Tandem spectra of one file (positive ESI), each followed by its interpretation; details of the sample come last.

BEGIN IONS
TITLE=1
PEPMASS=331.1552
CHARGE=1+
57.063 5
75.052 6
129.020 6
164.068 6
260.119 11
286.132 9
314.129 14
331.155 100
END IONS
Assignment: Mass differences fit NH3 to 314.129. Peaks explained: 314.129 C20H16N3O+, 260.119 C17H14N3+. Tentative composition C20H19N4O+. Estimated probability 0.51. Observed at 84 s.

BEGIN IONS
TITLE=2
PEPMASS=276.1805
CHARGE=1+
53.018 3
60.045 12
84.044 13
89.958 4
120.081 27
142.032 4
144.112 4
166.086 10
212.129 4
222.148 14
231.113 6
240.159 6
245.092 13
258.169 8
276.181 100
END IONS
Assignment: Mass differences fit H2O to 258.169, 2 H2O to 240.159, 3 H2O to 222.148. Fragments: 222.148 C13H20NO2+, 120.081 C8H10N+, 84.044 C4H6NO+. Tentative composition C13H26NO5+. Estimated probability 0.79. Observed at 61 s.

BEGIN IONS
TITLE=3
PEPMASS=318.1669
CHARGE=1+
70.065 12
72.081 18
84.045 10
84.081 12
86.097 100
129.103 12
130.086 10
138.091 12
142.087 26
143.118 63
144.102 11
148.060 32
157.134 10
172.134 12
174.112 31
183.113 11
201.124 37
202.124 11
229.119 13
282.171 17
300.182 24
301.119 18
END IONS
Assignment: Low-mass fragments fit 174.112 C8H16NO3+, 148.060 C5H10NO4+, 143.118 C7H15N2O+, 142.087 C7H12NO2+, 138.091 C8H12NO+, 86.097 C5H12N+, 72.081 C4H10N+, 70.065 C4H8N+. Commonly read as 86.097 (leucine or isoleucine immonium), though other structures fit. Formula: undetermined. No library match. Observed at 33 s.

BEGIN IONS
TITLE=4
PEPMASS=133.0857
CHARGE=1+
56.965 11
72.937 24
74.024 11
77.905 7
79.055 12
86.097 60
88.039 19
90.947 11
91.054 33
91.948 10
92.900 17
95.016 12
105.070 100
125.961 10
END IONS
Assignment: Mass differences fit 3 H2O to 79.055. Low-mass fragments fit 88.039 C3H6NO2+, 74.024 C2H4NO2+. Formula: undetermined. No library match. Observed at 135 s.

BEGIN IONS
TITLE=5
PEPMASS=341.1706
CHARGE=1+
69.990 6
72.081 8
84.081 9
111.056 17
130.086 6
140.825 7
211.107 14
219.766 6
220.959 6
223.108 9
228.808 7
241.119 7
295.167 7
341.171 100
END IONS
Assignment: Ion C16H25N2O6+, likely [M+H]+ of C16H24N2O6; structure open. Estimated probability 0.86. Observed at 37 s.
Possible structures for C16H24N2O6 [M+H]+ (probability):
  Pirisudanol, Cc1ncc(COC(=O)CCC(=O)OCCN(C)C)c(CO)c1O 28%
  none of these 72%

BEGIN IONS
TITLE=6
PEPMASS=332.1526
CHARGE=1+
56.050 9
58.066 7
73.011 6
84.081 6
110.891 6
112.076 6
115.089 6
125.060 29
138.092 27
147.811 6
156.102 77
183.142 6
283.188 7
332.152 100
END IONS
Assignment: Tentative composition C15H26NO5S+. Estimated probability 0.71. Observed at 114 s.

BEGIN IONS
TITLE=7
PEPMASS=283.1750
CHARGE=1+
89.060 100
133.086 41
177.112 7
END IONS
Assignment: [M+H]+ of C12H26O7, probably Hexaethylene glycol, OCCOCCOCCOCCOCCOCCO. Estimated probability 0.83. Observed at 92 s.
Possible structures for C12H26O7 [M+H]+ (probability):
  Hexaethylene glycol, OCCOCCOCCOCCOCCOCCO 83%
  none of these 17%

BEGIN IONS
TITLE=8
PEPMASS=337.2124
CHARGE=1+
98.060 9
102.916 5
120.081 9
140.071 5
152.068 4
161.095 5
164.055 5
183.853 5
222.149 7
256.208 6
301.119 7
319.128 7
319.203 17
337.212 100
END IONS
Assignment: Mass differences fit H2O to 319.203. Assigned ions: 319.203 C18H27N2O3+, 222.149 C13H20NO2+, 120.081 C8H10N+, 98.060 C5H8NO+. Tentative composition C18H29N2O4+. Estimated probability 0.79. Observed at 39 s.

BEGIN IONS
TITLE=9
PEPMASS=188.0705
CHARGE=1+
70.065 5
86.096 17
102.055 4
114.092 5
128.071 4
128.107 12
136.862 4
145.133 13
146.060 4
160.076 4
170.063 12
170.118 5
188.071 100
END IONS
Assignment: Mass differences fit CO to 160.076, C2H2O to 146.060. Peaks explained: 160.076 C10H10NO+, 146.060 C9H8NO+. Tentative composition C11H10NO2+. Observed at 44 s.

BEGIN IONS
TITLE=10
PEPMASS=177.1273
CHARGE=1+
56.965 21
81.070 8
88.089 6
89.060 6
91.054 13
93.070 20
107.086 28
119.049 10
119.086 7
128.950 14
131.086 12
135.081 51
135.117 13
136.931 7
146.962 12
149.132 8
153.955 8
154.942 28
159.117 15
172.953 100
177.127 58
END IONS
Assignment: Mass differences fit H2O to 159.117, C2H2O to 135.117, C3H6 to 135.081, C2H6O to 131.086. Tentative composition C12H17O+. Observed at 93 s.

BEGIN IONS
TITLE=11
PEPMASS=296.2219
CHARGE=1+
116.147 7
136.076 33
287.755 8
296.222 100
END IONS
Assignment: Ion C17H30NO3+, likely [M+H]+ of C17H29NO3; structure open. Estimated probability 0.87. Observed at 110 s.

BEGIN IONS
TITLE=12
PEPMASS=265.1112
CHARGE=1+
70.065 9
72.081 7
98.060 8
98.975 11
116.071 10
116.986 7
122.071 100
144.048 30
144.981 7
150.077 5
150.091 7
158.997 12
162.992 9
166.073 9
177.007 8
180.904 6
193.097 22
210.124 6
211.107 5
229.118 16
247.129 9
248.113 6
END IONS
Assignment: Fragments: 144.048 C6H10NOS+, 122.071 C6H8N3+, 98.060 C5H8NO+, 70.065 C4H8N+. Tentative composition C12H17N4OS+. Estimated probability 0.68. Observed at 19 s.

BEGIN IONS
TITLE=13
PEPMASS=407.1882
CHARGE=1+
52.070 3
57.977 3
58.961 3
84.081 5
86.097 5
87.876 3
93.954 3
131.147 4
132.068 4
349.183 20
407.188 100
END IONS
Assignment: Low-mass fragments fit 86.097 C5H12N+, 84.081 C5H10N+. Commonly read as 86.097 (leucine or isoleucine immonium), 84.081 (lysine or pipecolate immonium), though other structures fit. Formula: undetermined. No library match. Observed at 150 s.

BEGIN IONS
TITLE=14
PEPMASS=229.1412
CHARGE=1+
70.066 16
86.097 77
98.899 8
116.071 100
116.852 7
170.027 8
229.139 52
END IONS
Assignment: Low-mass fragments fit 86.097 C5H12N+, 70.066 C4H8N+. Commonly read as 86.097 (leucine or isoleucine immonium), 70.066 (proline immonium), though other structures fit. Formula: undetermined. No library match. Observed at 70 s.

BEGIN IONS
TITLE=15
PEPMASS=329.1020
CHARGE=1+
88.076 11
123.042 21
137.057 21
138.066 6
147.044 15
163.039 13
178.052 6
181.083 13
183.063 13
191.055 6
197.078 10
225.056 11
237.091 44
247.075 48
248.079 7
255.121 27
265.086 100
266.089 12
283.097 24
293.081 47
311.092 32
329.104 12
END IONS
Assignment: Mass differences fit H2O to 311.092, 2 H2O to 293.081, CH2O2 to 283.097, CH2O2 + H2O to 265.086. Assigned ions: 293.081 C18H13O4+, 265.086 C17H13O3+, 247.075 C17H11O2+. Ion C18H17O6+, likely [M+H]+ of C18H16O6; structure open. Estimated probability 0.89. Observed at 180 s.
Possible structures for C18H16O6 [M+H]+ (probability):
  Americanin D, O=CC=Cc1cc(O)c2c(c1)C(CO)C(c1ccc(O)c(O)c1)O2 7%
  2,4-bis(4-hydroxyphenyl)cyclobutane-1,3-dicarboxylic acid, O=C(O)C1C(c2ccc(O)cc2)C(C(=O)O)C1c1ccc(O)cc1 5%
  3,4-bis(2-hydroxyphenyl)cyclobutane-1,2-dicarboxylic acid, O=C(O)C1C(C(=O)O)C(c2ccccc2O)C1c1ccccc1O 4%
  none of these 84%

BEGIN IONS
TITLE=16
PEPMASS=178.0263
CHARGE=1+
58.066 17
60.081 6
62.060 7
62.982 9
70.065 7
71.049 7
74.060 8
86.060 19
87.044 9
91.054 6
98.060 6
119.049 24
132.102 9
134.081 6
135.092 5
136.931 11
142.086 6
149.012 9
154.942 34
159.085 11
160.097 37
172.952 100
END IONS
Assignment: Low-mass fragments fit 98.060 C5H8NO+, 87.044 C4H7O2+, 86.060 C4H8NO+, 74.060 C3H8NO+, 71.049 C4H7O+, 70.065 C4H8N+, 62.060 C2H8NO+, 58.066 C3H8N+. Formula: undetermined. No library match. Observed at 18 s.

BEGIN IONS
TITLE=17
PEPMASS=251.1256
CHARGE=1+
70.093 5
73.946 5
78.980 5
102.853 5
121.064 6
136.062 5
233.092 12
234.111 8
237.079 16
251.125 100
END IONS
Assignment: Tentative composition C12H20NaO4+. This ion alone may not settle the call. Observed at 134 s.

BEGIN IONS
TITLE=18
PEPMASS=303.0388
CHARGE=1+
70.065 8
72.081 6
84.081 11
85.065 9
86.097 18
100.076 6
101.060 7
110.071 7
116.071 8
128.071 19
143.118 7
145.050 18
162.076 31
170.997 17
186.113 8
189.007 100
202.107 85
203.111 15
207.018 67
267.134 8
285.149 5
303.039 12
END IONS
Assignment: Mass differences fit C5H8O4 to 170.997. Low-mass fragments fit 145.050 C6H9O4+, 128.071 C6H10NO2+, 116.071 C5H10NO2+, 101.060 C5H9O2+, 86.097 C5H12N+, 85.065 C5H9O+, 84.081 C5H10N+, 70.065 C4H8N+. Commonly read as 86.097 (leucine or isoleucine immonium), though other structures fit. Formula: undetermined. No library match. Observed at 29 s.

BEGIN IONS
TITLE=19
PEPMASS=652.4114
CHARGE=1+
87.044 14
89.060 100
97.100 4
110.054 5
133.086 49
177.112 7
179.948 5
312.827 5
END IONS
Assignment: Fragments: 177.112 C8H17O4+, 133.086 C6H13O3+, 89.060 C4H9O2+, 87.044 C4H7O2+. [M+NH4]+ of C28H58O15, probably HO-PEG14-OH, OCCOCCOCCOCCOCCOCCOCCOCCOCCOCCOCCOCCOCCOCCO. Estimated probability 0.85. Observed at 188 s.
Possible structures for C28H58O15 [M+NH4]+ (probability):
  HO-PEG14-OH, OCCOCCOCCOCCOCCOCCOCCOCCOCCOCCOCCOCCOCCOCCO 85%
  none of these 15%

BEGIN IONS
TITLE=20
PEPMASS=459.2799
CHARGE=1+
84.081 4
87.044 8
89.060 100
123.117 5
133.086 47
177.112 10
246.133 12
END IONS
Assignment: Fragments: 133.086 C6H13O3+, 89.060 C4H9O2+. [M+H]+ of C20H42O11, probably decaethylene glycol, OCCOCCOCCOCCOCCOCCOCCOCCOCCOCCO. Estimated probability 0.89. Observed at 165 s.
Possible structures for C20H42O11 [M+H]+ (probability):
  decaethylene glycol, OCCOCCOCCOCCOCCOCCOCCOCCOCCOCCO 89%
  none of these 11%

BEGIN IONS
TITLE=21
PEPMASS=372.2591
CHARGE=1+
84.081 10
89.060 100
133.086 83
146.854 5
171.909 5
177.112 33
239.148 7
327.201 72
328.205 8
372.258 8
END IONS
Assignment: Mass differences fit C2H7N to 327.201. Ion C16H38NO8+, likely [M+NH4]+ of C16H34O8; structure open. Likely class: Organooxygen compounds. Estimated probability 0.87. Observed at 133 s.
Possible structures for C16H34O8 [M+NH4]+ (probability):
  CCOCCOCCOCCOCCOCCOCCOCCO 30%
  CCC(O)COCCOCCOCCOCCOCCOCCO 5%
  none of these 65%

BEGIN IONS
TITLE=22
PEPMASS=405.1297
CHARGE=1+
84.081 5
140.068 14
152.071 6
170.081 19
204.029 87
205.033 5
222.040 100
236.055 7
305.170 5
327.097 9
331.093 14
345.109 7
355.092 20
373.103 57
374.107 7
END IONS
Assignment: Mass differences fit CH4O to 373.103. Low-mass fragments fit 170.081 C8H12NO3+, 152.071 C8H10NO2+. Formula candidates: C19H21N2O8+ (score 0.39, explains 78%). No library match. Observed at 174 s.

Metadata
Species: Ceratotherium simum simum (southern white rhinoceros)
Instrument: Q Exactive
Latitude and longitude as deposited: 32.88 N, 117.23 W
Sex: female
Setting: zoo
Health: healthy
Material: feces
Extract: methanol-water (1:1)
Method: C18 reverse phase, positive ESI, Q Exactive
Title: SD Zoo - Rhino fecal samples 2019
Keywords: Rhino, fecal
MassIVE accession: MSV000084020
